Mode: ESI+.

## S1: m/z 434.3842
STRONG [> 25 %]: [434.3857 [C24H52NO5+ (precursor)] / 284.2950 [C18H38NO+]]
MEDIUM [5–25 %]: [129.0911 [C7H13O2+] / 129.0183 / 328.3213 [C20H42NO2+] / 416.3743 [C24H50NO4+ loss of H2O] / 88.0758 [C4H10NO+] / 102.0915 [C5H12NO+] / 130.0219 / 299.1751]
Annotation?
Ion formula probably C24H52NO5+. Observed at 9.9 min.

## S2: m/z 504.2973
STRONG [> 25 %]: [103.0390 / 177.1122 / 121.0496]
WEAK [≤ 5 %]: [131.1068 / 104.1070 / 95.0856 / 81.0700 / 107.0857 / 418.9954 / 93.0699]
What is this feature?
By mass alone: 121.0496 C4H9O4+, 103.0390 C4H7O3+. No confident formula. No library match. Observed at 10.3 min.

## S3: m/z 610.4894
STRONG [> 25 %]: [610.4899 [C32H68NO9+ (precursor)] / 416.3741 [C24H50NO4+]]
MEDIUM [5–25 %]: [460.4002 [C26H54NO5+] / 240.2688 [C16H34N+] / 372.3482 [C22H46NO3+] / 328.3213 [C20H42NO2+]]
WEAK [≤ 5 %]: [284.2946 [C18H38NO+] / 89.0599 / 114.0918 [C6H12NO+] / 266.2846 [C18H36N+]]
Annotation?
Ion formula probably C32H68NO9+. Observed at 9.9 min.
Possible structures for C32H67NO9 [M+H]+ (probability): 0.14 CCCCCCCCCCCCCCN(CCOCCOCCOCCO)CCOCCOCCOCCOCCO (in silico); 0.86 not listed

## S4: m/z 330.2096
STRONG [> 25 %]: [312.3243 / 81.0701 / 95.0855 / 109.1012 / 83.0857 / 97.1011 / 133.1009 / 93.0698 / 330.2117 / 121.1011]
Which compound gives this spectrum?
By mass alone: 121.1011 C9H13+, 109.1012 C8H13+, 97.1011 C7H13+, 95.0855 C7H11+, 93.0698 C7H9+, 83.0857 C6H11+, 81.0701 C6H9+. No confident formula. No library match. Observed at 10.2 min.

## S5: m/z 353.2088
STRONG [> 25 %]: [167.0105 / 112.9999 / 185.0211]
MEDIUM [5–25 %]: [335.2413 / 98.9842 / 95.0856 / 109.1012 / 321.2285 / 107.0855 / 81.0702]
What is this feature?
By mass alone: 109.1012 C8H13+, 107.0855 C8H11+, 95.0856 C7H11+, 81.0702 C6H9+. Tentative formulas, best first: C16H34O6P+ 0.44; C21H30NaO3+ 0.11. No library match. Observed at 10.1 min.

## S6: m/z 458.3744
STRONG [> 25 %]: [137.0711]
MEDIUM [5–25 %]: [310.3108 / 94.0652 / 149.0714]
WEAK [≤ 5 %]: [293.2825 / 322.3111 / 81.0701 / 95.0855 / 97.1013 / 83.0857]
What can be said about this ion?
Tentative formulas, best first: C28H48N3O2+ 0.63. The first would be C28H47N3O2 as [M+H]+. Under C28H48N3O2+: fragments: 322.3111 C21H40NO+, 310.3108 C20H40NO+, 149.0714 C8H9N2O+, 137.0711 C7H9N2O+, 94.0652 C6H8N+, 81.0701 C6H9+. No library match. Observed at 12.0 min.

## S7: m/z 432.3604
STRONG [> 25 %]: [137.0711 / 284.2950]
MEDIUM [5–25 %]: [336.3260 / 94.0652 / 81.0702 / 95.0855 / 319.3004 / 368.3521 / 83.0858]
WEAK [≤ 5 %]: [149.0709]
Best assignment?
By mass alone: 137.0711 C7H9N2O+, 95.0855 C7H11+, 94.0652 C6H8N+, 83.0858 C6H11+, 81.0702 C6H9+. No confident formula. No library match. Observed at 11.9 min.

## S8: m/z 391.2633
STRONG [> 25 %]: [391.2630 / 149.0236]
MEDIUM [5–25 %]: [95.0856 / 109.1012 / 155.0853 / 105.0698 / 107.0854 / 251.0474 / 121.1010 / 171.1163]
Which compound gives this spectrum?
By mass alone: 155.0853 C12H11+, 121.1010 C9H13+, 109.1012 C8H13+, 107.0854 C8H11+, 105.0698 C8H9+, 95.0856 C7H11+. No confident formula. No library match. Observed at 11.2 min.

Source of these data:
Source given for the study: environmental samples
Acquired on: Q Exactive
Study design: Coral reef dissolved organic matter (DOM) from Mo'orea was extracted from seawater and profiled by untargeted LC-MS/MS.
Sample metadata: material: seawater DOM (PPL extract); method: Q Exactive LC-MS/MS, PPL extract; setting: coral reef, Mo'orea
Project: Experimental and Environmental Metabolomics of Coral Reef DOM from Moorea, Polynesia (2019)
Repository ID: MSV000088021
